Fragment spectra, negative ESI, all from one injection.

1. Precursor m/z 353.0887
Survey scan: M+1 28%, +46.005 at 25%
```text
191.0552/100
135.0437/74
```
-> Likely Chlorogenic Acid, O=C(C=Cc1ccc(O)c(O)c1)OC1CC(O)(C(=O)O)CC(O)C1O (C16H18O9, [M-H]-). Class: Cinnamic acids and derivatives. It comes off at 1.2 min. CE 30.
Peak assignments: m/z 191.0552 C7H11O6- quinate
Structure candidates for C16H18O9 [M-H]-, most likely first: Chlorogenic Acid, O=C(C=Cc1ccc(O)c(O)c1)OC1CC(O)(C(=O)O)CC(O)C1O 0.84; Cryptochlorogenic acid, O=C(C=Cc1ccc(O)c(O)c1)OC1C(O)CC(O)(C(=O)O)CC1O 0.04; something else 0.12

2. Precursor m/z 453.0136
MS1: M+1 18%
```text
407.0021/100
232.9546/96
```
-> Likely inorganic or metal-containing ion. This scan alone may not settle the call. It comes off at 1.3 min. CE 30.

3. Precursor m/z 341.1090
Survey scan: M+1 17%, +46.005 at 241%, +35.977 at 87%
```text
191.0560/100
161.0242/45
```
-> Ion formula probably C12H21O11-. This scan alone may not settle the call. It comes off at 0.9 min. CE 30.
Peak assignments: m/z 191.0560 C7H11O6-; m/z 161.0242 C9H5O3-

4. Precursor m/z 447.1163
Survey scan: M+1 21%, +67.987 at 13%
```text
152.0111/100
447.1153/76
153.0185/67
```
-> C18H23O13-; most likely C18H24O13 as [M-H]-. No structure assigned. It comes off at 1.6 min. CE 30.
Peak assignments: m/z 447.1153 C18H23O13- precursor; m/z 153.0185 C7H5O4-; m/z 152.0111 C7H4O4-•

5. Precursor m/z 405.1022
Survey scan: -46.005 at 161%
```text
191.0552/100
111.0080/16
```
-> Ion formula probably C16H21O12-. Another ion of the same compound would help confirm this. It comes off at 1.0 min. CE 30.
Peak assignments: m/z 191.0552 C7H11O6-; m/z 111.0080 C5H3O3-

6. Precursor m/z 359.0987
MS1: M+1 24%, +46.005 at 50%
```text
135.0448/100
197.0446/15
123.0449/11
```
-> Ion formula probably C15H19O10-. It comes off at 1.0 min. CE 30.
Peak assignments: m/z 197.0446 C9H9O5-; m/z 135.0448 C8H7O2-; m/z 123.0449 C7H7O2-

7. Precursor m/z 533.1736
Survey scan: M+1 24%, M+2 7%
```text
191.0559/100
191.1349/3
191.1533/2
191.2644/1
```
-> Ion formula probably C19H33O17-. This scan alone may not settle the call. It comes off at 0.9 min. CE 30.
Peak assignments: m/z 191.0559 C7H11O6-

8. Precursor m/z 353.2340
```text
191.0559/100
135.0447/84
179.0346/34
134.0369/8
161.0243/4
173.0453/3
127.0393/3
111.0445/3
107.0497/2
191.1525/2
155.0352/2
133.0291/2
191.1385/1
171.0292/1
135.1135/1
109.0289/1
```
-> Ion formula C20H33O5-; adduct and structure open. The spectrum may be mixed. It comes off at 1.5 min. CE 30.
Peak assignments: m/z 179.0346 C9H7O4-; m/z 135.0447 C8H7O2-
Structure candidates for C20H34O5 [M-H]-, most likely first: CC1CCC2(CO)C(C(=O)O)=CCCC2C1(C)CCC(CO)CCO 0.16; something else 0.84

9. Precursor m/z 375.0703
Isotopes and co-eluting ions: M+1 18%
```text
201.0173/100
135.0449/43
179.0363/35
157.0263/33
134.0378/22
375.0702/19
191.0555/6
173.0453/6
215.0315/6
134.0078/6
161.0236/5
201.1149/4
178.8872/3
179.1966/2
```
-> Likely Chlorogenic Acid, O=C(C=Cc1ccc(O)c(O)c1)OC1CC(O)(C(=O)O)CC(O)C1O or a close isomer (C16H18O9, [M+Na-2H]-). Class: Cinnamic acids and derivatives. Another ion of the same compound would help confirm this. It comes off at 1.6 min. CE 30.
Peak assignments: m/z 375.0702 C16H16NaO9- precursor; m/z 215.0315 C10H8NaO4-; m/z 201.0173 C9H6NaO4-; m/z 191.0555 C7H11O6-; m/z 173.0453 C7H9O5-; m/z 161.0236 C9H5O3-; m/z 157.0263 C8H6NaO2-; m/z 135.0449 C8H7O2-; m/z 134.0378 C8H6O2-•

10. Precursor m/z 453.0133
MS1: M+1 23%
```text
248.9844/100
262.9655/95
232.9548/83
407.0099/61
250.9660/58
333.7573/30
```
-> Likely inorganic or metal-containing ion. It comes off at 1.5 min. CE 30.

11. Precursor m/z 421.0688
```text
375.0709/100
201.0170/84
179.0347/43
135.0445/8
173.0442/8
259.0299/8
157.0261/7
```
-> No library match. Tentative formulas, best first: C13H19N4O8P2- (100% of fragment height). It comes off at 1.6 min. CE 30.

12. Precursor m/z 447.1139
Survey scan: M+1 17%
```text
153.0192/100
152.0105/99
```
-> C18H23O13-; most likely C18H24O13 as [M-H]-. No structure assigned. It comes off at 1.6 min. CE 30.
Peak assignments: m/z 153.0192 C7H5O4-; m/z 152.0105 C7H4O4-•

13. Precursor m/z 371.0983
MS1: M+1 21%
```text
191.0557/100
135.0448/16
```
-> C16H19O10-; most likely C16H20O10 as [M-H]-. No structure assigned. Class: Organooxygen compounds. It comes off at 1.1 min. CE 30.
Peak assignments: m/z 191.0557 C7H11O6-; m/z 135.0448 C8H7O2-
Structure candidates for C16H20O10 [M-H]-, most likely first: O=C(CC(O)c1ccc(O)c(O)c1)OC1CC(O)(C(=O)O)CC(O)C1O 0.25; O=C(O)C(Cc1ccc(O)c(O)c1)OC1CC(O)(C(=O)O)CC(O)C1O 0.03; something else 0.72

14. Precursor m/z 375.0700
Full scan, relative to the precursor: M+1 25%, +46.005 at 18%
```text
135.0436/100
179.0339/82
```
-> Ion formula C16H16NaO9-; adduct and structure open. Another ion of the same compound would help confirm this. It comes off at 1.2 min. CE 30.

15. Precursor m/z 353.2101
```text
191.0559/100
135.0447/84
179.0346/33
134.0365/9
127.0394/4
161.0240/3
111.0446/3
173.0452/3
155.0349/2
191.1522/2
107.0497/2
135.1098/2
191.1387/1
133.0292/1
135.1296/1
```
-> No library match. Tentative formulas, best first: C16H34O6P- (89% of fragment height). The first would be C16H35O6P as [M-H]-. The spectrum may be mixed. It comes off at 1.4 min. CE 30.

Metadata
Species: Ipomoea batatas
Instrument: Shimadzu LCMS-9030
Strain: Jane
Method: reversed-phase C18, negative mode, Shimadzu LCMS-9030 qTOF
Material: leaves
Extract: 80% methanol
This injection: chromatography: Reversed phase; Shim pack Velox C18 (100 x 2.1 mm, 2.7 um)
Dataset: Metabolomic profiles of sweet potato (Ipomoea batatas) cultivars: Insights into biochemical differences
